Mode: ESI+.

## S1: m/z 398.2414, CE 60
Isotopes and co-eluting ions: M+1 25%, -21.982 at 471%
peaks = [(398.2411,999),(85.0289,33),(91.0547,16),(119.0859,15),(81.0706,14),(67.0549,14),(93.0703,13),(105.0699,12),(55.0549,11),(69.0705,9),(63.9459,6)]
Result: Tentatively CC(C)(C)C(=O)Nc1cc(NC(=O)C(C)(C)C)cc(NC(=O)C(C)(C)C)c1 (C21H33N3O3, [M+Na]+). This ion alone may not settle the call. RT = 6.5 min.
Peak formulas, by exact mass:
55.0549: C4H7+
67.0549: C5H7+
69.0705: C5H9+
81.0706: C6H9+
85.0289: C4H5O2+
91.0547: C7H7+
93.0703: C7H9+
105.0699: C8H9+
119.0859: C9H11+
398.2411: precursor

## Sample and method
Species: Rattus norvegicus
Mass spectrometer: Thermo Q Exactive Orbitrap
Dose: 0.07875 g/kg body weight
Health: CCl4-induced liver fibrosis
Treatment: Rhododendron molle extract
Material: feces
Time: 2 weeks
Sample metadata: sample source: RM
Study: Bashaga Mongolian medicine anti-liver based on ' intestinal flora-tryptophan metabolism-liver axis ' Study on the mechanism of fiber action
